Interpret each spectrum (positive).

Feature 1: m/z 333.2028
105.033 315 [C7H5O+]; 121.027 208 [C7H5O2+];
121.102 95 [C9H13+]; 135.117 71 [C10H15+];
149.060 999 [C9H9O2+]; 150.063 96;
165.055 684 [C9H9O3+]; 195.099 117;
214.918 86; 229.078 79;
247.088 79; 250.937 194;
331.182 133; 333.204 814 [C20H29O4+ precursor]
What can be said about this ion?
Tentative composition C20H29O4+. A better scan would help confirm this. (p = 0.76). RT 5.2 min.

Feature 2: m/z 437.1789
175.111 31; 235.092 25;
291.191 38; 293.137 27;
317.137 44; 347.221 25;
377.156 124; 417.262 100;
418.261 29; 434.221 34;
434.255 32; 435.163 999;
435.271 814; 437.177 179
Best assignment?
Tentative composition C20H30NaO9+. A better scan would help confirm this. RT 4.7 min.

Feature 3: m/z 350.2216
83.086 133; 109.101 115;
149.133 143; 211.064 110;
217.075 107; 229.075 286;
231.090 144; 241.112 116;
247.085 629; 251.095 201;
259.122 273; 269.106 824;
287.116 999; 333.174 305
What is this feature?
Small ions: 149.133 C11H17+, 83.086 C6H11+. RT 4.7 min.

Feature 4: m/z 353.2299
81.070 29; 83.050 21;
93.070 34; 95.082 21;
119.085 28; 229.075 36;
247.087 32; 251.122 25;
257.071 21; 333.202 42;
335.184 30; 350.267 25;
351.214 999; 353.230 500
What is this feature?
Candidate ion formulas, none certain: C18H34NaO5+ (score 0.37, explains 60%); C15H33N2O7+ (score 0.15, explains 57%). RT 5.0 min.

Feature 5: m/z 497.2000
175.110 265 [C10H16NaO+]; 189.113 182 [C9H17O4+];
227.128 326; 228.132 372;
235.131 463; 261.109 227;
317.135 325 [C16H22NaO5+]; 377.157 611;
416.237 184; 437.177 866 [C20H30NaO9+];
438.182 219; 495.222 313;
495.256 175; 497.198 999 [C22H34NaO11+ precursor]
Best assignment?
C22H34NaO11+; most likely C22H34O11 as [M+Na]+. No structure assigned. A better scan would help confirm this. (p = 0.92). RT 4.9 min.

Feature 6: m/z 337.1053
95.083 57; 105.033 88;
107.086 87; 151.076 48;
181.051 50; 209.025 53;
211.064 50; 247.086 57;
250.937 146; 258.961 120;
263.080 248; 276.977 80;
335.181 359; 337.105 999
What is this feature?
Tentative composition C18H18NaO5+. Another ion of the same compound would help confirm this. RT 4.5 min.

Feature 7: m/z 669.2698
169.100 72; 227.143 154;
287.162 64; 369.169 66 [C20H26NaO5+];
429.187 86 [C22H30NaO7+]; 489.207 177 [C24H34NaO9+];
490.213 45; 549.229 258;
550.231 89; 609.249 488 [C28H42NaO13+];
610.253 154; 611.253 55;
667.367 29; 669.270 999 [C30H46NaO15+ precursor]
What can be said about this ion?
Tentative composition C30H46NaO15+. A better scan would help confirm this. (p = 0.72). RT 5.3 min.

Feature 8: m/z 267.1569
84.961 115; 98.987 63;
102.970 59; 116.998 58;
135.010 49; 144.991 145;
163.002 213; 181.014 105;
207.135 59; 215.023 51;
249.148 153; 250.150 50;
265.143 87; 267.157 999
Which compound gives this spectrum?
C13H24NaO4+; most likely C13H24O4 as [M+Na]+. No structure assigned. RT 4.7 min.

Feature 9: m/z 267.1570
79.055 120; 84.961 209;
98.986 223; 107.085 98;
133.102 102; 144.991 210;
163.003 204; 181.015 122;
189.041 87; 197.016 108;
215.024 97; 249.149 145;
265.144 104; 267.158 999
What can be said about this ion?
C13H24NaO4+; most likely C13H24O4 as [M+Na]+. No structure assigned. RT 4.4 min.

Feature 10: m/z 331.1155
95.084 61 [C7H11+]; 97.065 60 [C6H9O+];
105.034 61 [C7H5O+]; 107.086 57 [C8H11+];
109.101 39 [C8H13+]; 111.081 39 [C7H11O+];
121.101 51 [C9H13+]; 123.081 59 [C8H11O+];
133.102 51 [C10H13+]; 141.093 43 [C8H13O2+];
149.060 149 [C9H9O2+]; 287.117 91;
305.132 57; 331.117 999 [C18H19O6+ precursor]
Annotation?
Tentative composition C18H19O6+. A better scan would help confirm this. (p = 0.76). RT 4.8 min.

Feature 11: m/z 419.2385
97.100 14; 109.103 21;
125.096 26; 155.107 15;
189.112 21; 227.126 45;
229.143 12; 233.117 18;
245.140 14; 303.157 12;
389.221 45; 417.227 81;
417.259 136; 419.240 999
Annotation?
Small ions: 109.103 C8H13+, 97.100 C7H13+. RT 5.2 min.

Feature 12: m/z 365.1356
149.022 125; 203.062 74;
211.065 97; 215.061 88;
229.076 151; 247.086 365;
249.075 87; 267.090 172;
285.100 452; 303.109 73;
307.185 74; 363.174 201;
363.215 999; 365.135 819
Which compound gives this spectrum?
Tentative composition C20H22NaO5+. Another ion of the same compound would help confirm this. RT 5.0 min.

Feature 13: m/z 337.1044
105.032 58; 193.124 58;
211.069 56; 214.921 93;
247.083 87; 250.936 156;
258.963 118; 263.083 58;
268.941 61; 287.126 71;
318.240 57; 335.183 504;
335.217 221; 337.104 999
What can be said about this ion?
Tentative composition C18H18NaO5+. Another ion of the same compound would help confirm this. RT 5.0 min.

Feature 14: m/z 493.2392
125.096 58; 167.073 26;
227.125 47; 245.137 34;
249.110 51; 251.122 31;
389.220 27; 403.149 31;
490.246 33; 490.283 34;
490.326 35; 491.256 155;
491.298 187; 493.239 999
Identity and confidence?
Tentative composition C24H38NaO9+. A better scan would help confirm this. RT 5.3 min.

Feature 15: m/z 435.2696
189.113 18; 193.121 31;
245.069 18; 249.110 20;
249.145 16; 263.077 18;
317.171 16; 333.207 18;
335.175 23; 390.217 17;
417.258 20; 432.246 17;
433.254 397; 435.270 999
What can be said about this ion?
Candidate ion formulas, none certain: C20H39N2O8+ (score 0.58, explains 84%). The first would be C20H38N2O8 as [M+H]+. Assuming C20H39N2O8+: fragment formulas: 417.258 C20H37N2O7+, 390.217 C18H32NO8+, 317.171 C14H25N2O6+, 263.077 C10H15O8+, 249.145 C10H21N2O5+, 249.110 C9H17N2O6+, 193.121 C12H17O2+, 189.113 C9H17O4+. RT 5.3 min.

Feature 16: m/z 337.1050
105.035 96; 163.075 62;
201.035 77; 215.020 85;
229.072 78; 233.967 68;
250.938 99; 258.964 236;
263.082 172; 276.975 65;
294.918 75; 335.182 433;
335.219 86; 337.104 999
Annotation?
Composition C18H18NaO5+; not identified further. Another ion of the same compound would help confirm this. RT 4.5 min.

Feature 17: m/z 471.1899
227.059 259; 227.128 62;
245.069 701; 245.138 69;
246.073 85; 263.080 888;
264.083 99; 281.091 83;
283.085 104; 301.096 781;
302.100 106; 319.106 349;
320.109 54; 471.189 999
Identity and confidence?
Candidate ion formulas, none certain: C21H32N2O8P+ (score 0.11, explains 98%); C28H27N2O5+ (score 0.09, explains 98%). RT 4.8 min.

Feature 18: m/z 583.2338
201.127 160; 261.149 97;
267.156 136 [C13H24NaO4+]; 343.150 139 [C18H24NaO5+];
371.221 238; 403.170 339 [C20H28NaO7+];
404.176 99; 463.192 521;
464.197 170; 523.212 753 [C24H36NaO11+];
524.218 257; 580.350 124;
581.363 171; 583.235 999 [C26H40NaO13+ precursor]
Best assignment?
Tentative composition C26H40NaO13+. (p = 0.72). RT 5.2 min.

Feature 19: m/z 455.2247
97.102 21 [C7H13+]; 125.096 40;
171.101 21; 189.111 42 [C9H17O4+];
211.094 148 [C9H16NaO4+]; 245.139 70 [C12H21O5+];
267.119 141 [C12H20NaO5+]; 268.124 27;
285.116 35 [C10H21O9+]; 383.165 41 [C17H28NaO8+];
452.263 31; 453.239 23;
453.275 32; 455.225 999 [C21H36NaO9+ precursor]
Annotation?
Tentative composition C21H36NaO9+. RT 4.8 min.

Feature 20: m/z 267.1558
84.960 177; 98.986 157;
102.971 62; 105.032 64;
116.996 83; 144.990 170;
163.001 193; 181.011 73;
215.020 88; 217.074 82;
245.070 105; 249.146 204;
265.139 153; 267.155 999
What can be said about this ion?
C13H24NaO4+; most likely C13H24O4 as [M+Na]+. No structure assigned. RT 5.3 min.

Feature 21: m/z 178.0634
77.039 184 [C6H5+]; 91.055 122 [C7H7+];
95.049 277 [C6H7O+]; 105.035 999 [C7H5O+];
106.036 72; 112.990 119;
115.006 111; 131.002 146;
133.017 178; 149.013 63;
151.026 128; 156.974 48;
174.986 159
Identity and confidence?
Tentative composition C8H8N3O2+. (p = 0.58). RT 4.5 min.
Ranked candidates for C8H7N3O2 [M+H]+: 17% azidomethyl benzoate, [N-]=[N+]=NCOC(=O)c1ccccc1; 5% N-carbamoyliminobenzamide, NC(=O)N=NC(=O)c1ccccc1; 78% none of these

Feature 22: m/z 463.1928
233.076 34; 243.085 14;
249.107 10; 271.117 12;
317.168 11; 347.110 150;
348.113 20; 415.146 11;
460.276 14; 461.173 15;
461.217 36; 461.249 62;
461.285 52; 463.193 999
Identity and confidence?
Tentative composition C22H32NaO9+. A better scan would help confirm this. RT 5.3 min.

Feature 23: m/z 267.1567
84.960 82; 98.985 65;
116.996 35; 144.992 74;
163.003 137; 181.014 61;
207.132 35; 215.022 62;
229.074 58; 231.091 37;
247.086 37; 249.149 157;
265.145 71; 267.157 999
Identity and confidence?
C13H24NaO4+; most likely C13H24O4 as [M+Na]+. No structure assigned. RT 4.7 min.

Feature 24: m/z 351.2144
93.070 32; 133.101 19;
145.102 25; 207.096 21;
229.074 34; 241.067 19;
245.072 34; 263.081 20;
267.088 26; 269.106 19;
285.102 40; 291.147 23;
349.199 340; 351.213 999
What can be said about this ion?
Composition C18H32NaO5+; not identified further. Another ion of the same compound would help confirm this. RT 4.9 min.

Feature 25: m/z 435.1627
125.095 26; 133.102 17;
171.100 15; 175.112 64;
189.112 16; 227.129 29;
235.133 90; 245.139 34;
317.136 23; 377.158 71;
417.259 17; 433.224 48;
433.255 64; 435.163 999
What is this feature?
Unknown. RT 4.8 min.

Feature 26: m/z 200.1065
106.065 170 [C7H8N+]; 107.072 138;
108.045 175 [C6H6NO+]; 109.051 999;
110.054 65; 155.087 25;
158.970 31; 167.074 26;
174.980 69; 176.980 110;
185.084 59; 194.991 30;
200.107 351 [C13H14NO+ precursor]
What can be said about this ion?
Tentatively 3-(4-methylanilino)phenol, Cc1ccc(Nc2cccc(O)c2)cc1 or a related isomer (C13H13NO, [M+H]+). (p = 0.50). RT 5.1 min.

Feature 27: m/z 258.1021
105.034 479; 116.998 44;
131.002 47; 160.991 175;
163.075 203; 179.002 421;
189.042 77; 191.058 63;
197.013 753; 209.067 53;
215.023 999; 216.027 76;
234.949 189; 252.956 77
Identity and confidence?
Likely calcium adduct ion: CaC10H20NO4+. (p = 0.52). RT 4.6 min.

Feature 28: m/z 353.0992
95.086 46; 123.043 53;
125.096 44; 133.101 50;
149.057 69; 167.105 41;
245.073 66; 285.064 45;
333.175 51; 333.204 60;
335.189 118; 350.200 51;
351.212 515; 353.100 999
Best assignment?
Composition C18H18NaO6+; not identified further. Another ion of the same compound would help confirm this. RT 5.2 min.

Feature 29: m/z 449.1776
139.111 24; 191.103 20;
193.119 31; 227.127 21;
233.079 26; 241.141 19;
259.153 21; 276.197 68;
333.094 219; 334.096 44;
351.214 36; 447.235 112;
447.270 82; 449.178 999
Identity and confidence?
Tentative composition C21H30NaO9+. RT 5.0 min.

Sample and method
Source: Homo sapiens
Instrument: impact
This injection: method: C18 RP-UHPLC, positive mode, Bruker Maxis Impact
Study: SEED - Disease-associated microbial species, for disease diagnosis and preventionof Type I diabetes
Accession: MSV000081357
